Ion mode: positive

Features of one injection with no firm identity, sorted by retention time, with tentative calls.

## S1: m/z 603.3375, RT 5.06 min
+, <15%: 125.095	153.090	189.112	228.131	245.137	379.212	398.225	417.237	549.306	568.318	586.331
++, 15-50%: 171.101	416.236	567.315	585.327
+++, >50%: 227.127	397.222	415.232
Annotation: Ion formula probably C30H51O12+.
Peak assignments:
- 585.327 C30H49O11+ (H2O lost)
- 567.315 C30H47O10+ (2 H2O lost)
- 415.232 C21H35O8+
- 397.222 C21H33O7+
- 245.137 C12H21O5+
- 227.127 C12H19O4+
- 189.112 C9H17O4+
- 171.101 C9H15O3+
- 153.090 C9H13O2+
- 125.095 C8H13O+

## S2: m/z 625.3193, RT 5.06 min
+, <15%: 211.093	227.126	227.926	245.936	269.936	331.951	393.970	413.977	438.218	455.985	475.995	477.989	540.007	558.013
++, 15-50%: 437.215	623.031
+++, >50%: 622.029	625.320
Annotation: Ion formula probably C30H50NaO12+. Another ion of the same compound would help confirm this. Much of the strong signal is not assigned to this ion.

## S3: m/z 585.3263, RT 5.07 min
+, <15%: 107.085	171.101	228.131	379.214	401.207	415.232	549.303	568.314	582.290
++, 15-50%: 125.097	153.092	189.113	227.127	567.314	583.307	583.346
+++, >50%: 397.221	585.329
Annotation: Precursor loses H2O to 567.314, 2 H2O to 549.303. Low-mass fragments fit 171.101 C9H15O3+, 107.085 C8H11+. No formula scored well. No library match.

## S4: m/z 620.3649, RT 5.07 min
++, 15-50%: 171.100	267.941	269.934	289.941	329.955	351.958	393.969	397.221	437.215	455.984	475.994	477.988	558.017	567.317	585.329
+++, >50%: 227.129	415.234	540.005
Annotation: The ion is C30H54NO12+. This scan alone may not settle the call. Much of the strong signal is not assigned to this ion.

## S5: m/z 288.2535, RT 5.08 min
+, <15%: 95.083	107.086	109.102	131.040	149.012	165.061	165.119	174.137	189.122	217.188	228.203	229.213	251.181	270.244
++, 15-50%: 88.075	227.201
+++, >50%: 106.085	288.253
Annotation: [M+H]+ of C16H33NO3; a weak lead is Lauryl diethanolamide, CCCCCCCCCCCC(=O)N(CCO)CCO or something close to it. This scan alone may not settle the call. (p = 0.54).
Peak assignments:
- 288.253 C16H34NO3+ precursor
- 106.085 C4H12NO2+
- 88.075 C4H10NO+
Structure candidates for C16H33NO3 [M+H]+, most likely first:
- Lauryl diethanolamide, CCCCCCCCCCCC(=O)N(CCO)CCO, p=54%
- something else, p=46%

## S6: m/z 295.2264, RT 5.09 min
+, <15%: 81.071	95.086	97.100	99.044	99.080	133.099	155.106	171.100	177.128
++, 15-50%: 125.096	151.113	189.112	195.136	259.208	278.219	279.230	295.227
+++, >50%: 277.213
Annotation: The ion is C18H31O3+.

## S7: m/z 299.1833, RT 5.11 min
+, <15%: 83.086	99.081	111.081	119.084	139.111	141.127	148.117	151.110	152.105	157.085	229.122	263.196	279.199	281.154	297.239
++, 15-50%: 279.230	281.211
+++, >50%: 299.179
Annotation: Low-mass fragments fit 157.085 C8H13O3+, 141.127 C9H17O+, 139.111 C9H15O+, 99.081 C6H11O+, 83.086 C6H11+. No formula scored well. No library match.

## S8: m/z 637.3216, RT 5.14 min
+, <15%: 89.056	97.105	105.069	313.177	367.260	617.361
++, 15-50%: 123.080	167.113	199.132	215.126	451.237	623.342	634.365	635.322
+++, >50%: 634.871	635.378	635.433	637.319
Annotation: Low-mass fragments fit 123.080 C8H11O+. No formula scored well. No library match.

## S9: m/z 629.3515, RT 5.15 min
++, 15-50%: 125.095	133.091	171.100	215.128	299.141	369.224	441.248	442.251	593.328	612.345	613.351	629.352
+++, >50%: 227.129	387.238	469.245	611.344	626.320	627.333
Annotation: Precursor loses 2 H2O to 593.328. No formula scored well. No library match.

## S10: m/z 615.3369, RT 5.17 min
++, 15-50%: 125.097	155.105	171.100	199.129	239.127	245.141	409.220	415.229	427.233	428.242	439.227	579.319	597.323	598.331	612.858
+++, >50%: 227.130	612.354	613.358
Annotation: Precursor loses H2O to 597.323. No formula scored well. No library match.

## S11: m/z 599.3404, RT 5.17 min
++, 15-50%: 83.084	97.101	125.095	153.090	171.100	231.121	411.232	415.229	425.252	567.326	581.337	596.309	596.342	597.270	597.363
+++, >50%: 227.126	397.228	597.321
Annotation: Ion formula probably C31H51O11+. Another ion of the same compound would help confirm this.

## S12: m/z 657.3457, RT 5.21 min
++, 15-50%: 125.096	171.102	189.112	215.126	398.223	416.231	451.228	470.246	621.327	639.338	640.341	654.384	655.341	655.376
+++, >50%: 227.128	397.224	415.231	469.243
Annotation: Low-mass fragments fit 125.096 C8H13O+. Candidate ion formulas, none certain: C38H49N4O4S+, score 0.09. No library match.

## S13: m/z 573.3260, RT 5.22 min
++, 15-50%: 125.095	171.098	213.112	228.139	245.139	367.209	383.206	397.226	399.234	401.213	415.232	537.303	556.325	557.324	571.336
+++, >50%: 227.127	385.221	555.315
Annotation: Ion formula probably C30H45N4O7+. This scan alone may not settle the call. (p = 0.73).
Peak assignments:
- 556.325 C30H44N4O6+•
- 555.315 C30H43N4O6+ (H2O lost)
- 537.303 C30H41N4O5+ (2 H2O lost)
- 415.232 C22H31N4O4+
- 401.213 C18H31N3O7+•
- 399.234 C19H33N3O6+•
- 397.226 C27H29N2O+
- 367.209 C20H31O6+
- 245.139 C13H17N4O+
- 227.127 C12H19O4+
- 125.095 C8H13O+

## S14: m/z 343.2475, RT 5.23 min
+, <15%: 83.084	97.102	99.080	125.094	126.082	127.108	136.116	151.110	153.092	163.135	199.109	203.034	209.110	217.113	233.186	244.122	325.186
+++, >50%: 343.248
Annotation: Ion formula probably C19H35O5+. This scan alone may not settle the call.

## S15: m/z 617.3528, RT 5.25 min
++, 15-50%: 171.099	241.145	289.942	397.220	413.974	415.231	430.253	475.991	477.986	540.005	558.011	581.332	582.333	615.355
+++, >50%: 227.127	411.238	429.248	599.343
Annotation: Ion formula probably C31H53O12+.
